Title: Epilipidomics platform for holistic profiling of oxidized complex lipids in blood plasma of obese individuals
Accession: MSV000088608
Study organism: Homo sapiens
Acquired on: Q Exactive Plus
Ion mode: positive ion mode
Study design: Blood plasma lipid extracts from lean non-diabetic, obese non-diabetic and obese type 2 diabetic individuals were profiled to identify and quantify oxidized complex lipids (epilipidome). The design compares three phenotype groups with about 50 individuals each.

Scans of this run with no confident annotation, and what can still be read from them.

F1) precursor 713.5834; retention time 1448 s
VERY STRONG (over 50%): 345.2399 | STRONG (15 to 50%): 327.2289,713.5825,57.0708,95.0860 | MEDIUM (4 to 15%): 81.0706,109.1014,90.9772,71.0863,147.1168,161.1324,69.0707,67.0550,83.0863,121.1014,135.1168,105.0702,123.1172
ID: C47H78NaO3+; most likely C47H78O3 as [M+Na]+. No structure assigned.

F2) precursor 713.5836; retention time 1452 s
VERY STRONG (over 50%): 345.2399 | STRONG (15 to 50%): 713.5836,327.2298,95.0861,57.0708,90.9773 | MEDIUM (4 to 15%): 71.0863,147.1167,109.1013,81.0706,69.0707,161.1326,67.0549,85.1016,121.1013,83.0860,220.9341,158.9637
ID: C47H78NaO3+; most likely C47H78O3 as [M+Na]+. No structure assigned.

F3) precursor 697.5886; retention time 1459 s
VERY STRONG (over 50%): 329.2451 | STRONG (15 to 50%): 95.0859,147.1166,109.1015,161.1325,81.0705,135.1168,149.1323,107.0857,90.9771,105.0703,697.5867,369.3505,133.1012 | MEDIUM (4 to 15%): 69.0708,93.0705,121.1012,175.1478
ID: Composition C47H78NaO2+; not identified further. Confidence 0.97.
Peak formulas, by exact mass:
  m/z 697.5867 C47H78NaO2+ precursor
  m/z 109.1015 C8H13+
  m/z 107.0857 C8H11+
  m/z 105.0703 C8H9+
  m/z 95.0859 C7H11+
  m/z 93.0705 C7H9+
  m/z 81.0705 C6H9+
  m/z 69.0708 C5H9+

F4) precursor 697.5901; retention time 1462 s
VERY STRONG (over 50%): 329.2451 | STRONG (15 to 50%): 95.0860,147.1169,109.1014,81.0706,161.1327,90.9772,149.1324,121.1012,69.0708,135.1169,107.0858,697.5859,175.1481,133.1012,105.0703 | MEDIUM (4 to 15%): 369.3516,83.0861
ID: Composition C47H78NaO2+; not identified further. Confidence 0.97.
Peak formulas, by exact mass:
  m/z 697.5859 C47H78NaO2+ precursor
  m/z 175.1481 C13H19+
  m/z 109.1014 C8H13+
  m/z 107.0858 C8H11+
  m/z 105.0703 C8H9+
  m/z 95.0860 C7H11+
  m/z 83.0861 C6H11+
  m/z 81.0706 C6H9+
  m/z 69.0708 C5H9+

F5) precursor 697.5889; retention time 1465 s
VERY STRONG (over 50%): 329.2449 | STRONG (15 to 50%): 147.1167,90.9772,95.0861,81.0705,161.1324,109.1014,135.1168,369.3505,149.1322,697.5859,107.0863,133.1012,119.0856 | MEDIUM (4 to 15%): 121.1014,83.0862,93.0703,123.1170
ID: Composition C47H78NaO2+; not identified further. Confidence 0.97.
Peak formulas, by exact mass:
  m/z 697.5859 C47H78NaO2+ precursor
  m/z 119.0856 C9H11+
  m/z 109.1014 C8H13+
  m/z 107.0863 C8H11+
  m/z 95.0861 C7H11+
  m/z 93.0703 C7H9+
  m/z 83.0862 C6H11+
  m/z 81.0705 C6H9+

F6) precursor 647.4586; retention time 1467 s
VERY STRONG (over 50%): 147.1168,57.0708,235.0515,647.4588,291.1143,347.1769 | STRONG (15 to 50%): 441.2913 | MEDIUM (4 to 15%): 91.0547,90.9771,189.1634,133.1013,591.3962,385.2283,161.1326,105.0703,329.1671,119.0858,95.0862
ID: C42H64O3P+; most likely C42H63O3P as [M+H]+. No structure assigned.

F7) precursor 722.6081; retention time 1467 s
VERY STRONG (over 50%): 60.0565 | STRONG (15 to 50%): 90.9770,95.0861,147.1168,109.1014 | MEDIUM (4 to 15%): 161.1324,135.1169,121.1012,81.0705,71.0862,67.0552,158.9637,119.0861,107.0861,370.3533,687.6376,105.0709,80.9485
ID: Fragments with one fitting formula: 119.0861 C9H11+, 109.1014 C8H13+, 107.0861 C8H11+, 95.0861 C7H11+, 81.0705 C6H9+, 71.0862 C5H11+. No formula scored well. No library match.

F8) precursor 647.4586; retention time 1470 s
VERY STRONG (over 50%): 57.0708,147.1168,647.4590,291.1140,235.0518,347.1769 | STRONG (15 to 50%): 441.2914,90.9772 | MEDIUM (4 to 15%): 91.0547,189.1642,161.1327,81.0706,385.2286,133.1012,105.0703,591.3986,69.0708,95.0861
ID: C42H64O3P+; most likely C42H63O3P as [M+H]+. No structure assigned.

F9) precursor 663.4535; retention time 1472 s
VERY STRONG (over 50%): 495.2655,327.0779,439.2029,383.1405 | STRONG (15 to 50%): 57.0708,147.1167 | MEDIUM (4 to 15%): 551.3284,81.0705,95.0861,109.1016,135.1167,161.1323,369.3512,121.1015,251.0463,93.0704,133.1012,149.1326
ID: Composition C42H64O4P+; not identified further.

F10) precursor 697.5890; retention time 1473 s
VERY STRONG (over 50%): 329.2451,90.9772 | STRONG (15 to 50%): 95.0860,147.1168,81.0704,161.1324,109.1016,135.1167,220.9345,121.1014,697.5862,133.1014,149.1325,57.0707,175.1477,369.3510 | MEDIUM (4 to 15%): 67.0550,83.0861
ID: Composition C47H78NaO2+; not identified further. A better scan would help confirm this. Confidence 0.93.
Peak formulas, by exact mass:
  m/z 697.5862 C47H78NaO2+ precursor
  m/z 109.1016 C8H13+
  m/z 95.0860 C7H11+
  m/z 83.0861 C6H11+
  m/z 81.0704 C6H9+
  m/z 67.0550 C5H7+
  m/z 57.0707 C4H9+

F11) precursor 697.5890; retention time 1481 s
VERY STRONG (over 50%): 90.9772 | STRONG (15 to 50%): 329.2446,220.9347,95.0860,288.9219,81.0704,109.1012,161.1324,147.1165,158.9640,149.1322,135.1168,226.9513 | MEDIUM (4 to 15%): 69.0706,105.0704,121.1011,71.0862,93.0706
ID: Tentative composition C47H78NaO2+. This spectrum alone may not be enough to confirm it.

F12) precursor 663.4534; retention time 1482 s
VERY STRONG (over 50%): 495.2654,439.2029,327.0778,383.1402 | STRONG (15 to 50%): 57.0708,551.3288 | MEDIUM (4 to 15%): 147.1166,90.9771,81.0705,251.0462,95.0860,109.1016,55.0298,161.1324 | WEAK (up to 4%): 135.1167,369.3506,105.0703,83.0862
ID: Composition C42H64O4P+; not identified further. A better scan would help confirm this.

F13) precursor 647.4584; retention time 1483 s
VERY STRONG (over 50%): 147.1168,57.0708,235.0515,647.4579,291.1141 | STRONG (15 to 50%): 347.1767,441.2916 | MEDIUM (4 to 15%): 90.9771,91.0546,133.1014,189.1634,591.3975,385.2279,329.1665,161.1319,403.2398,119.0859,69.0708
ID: C42H64O3P+; most likely C42H63O3P as [M+H]+. No structure assigned.

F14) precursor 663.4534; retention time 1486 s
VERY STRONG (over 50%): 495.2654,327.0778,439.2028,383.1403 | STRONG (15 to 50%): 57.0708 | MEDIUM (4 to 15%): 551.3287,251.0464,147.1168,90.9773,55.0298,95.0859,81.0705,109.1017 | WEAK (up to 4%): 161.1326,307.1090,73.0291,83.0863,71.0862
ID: Composition C42H64O4P+; not identified further.

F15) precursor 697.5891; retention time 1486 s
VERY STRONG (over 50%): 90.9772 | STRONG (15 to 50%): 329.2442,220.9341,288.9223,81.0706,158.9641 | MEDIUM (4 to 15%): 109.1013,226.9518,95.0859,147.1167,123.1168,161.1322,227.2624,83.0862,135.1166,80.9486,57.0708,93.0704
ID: Tentative composition C47H78NaO2+. This spectrum alone may not be enough to confirm it. Much of the strong signal is not assigned to this ion.

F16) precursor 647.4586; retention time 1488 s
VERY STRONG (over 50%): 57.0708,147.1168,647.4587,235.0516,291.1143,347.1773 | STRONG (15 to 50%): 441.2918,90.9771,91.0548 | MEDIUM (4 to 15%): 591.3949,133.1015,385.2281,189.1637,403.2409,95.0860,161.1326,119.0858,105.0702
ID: C42H64O3P+; most likely C42H63O3P as [M+H]+. No structure assigned.

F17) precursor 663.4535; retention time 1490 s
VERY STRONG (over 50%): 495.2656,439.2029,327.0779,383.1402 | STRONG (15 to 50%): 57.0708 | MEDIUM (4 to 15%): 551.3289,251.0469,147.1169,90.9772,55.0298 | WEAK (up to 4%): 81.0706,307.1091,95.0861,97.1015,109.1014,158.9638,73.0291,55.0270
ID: Composition C42H64O4P+; not identified further.

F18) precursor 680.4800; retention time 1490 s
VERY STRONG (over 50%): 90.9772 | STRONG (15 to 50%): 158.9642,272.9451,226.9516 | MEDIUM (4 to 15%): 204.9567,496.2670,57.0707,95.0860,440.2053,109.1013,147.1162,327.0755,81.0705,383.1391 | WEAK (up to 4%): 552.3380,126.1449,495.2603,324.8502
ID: Composition C42H67NO4P+; not identified further. Another ion of the same compound would help confirm this. Much of the strong signal is not assigned to this ion.

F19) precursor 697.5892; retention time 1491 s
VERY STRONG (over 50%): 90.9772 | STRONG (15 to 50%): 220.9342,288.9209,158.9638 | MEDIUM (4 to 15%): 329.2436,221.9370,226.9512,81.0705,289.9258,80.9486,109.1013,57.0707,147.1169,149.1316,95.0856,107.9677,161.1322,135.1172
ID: Fragments with one fitting formula: 109.1013 C8H13+, 95.0856 C7H11+, 81.0705 C6H9+. No formula scored well. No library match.

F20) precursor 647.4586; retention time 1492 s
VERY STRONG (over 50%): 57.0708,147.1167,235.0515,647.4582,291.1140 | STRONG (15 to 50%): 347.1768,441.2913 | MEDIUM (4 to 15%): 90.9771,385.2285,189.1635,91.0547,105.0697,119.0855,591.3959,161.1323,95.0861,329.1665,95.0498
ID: C42H64O3P+; most likely C42H63O3P as [M+H]+. No structure assigned.

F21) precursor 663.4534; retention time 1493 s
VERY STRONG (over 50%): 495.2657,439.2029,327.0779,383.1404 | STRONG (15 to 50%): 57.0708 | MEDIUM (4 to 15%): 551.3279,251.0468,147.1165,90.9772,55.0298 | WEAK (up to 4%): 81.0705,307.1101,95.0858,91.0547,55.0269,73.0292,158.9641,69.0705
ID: Composition C42H64O4P+; not identified further.

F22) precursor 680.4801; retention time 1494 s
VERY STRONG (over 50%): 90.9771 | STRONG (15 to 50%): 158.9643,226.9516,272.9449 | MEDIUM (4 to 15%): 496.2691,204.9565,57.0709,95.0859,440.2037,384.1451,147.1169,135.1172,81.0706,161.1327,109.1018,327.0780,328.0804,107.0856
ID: Tentative composition C42H67NO4P+. Another ion of the same compound would help confirm this. Much of the strong signal is not assigned to this ion.

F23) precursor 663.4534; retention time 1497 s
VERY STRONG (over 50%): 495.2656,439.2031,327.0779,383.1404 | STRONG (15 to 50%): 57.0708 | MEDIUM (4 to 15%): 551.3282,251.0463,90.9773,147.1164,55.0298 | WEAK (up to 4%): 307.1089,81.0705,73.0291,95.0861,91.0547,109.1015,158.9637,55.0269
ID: Composition C42H64O4P+; not identified further.

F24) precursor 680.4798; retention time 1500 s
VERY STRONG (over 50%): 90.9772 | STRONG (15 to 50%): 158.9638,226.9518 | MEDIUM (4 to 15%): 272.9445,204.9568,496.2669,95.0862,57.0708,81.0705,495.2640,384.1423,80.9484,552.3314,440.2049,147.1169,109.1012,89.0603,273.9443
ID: Composition C42H67NO4P+; not identified further. Another ion of the same compound would help confirm this. Much of the strong signal is not assigned to this ion.

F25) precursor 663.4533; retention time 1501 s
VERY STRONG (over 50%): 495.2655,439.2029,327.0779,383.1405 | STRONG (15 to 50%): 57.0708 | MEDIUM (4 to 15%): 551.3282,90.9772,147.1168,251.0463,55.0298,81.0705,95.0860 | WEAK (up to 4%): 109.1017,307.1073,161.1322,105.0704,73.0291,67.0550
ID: Composition C42H64O4P+; not identified further.
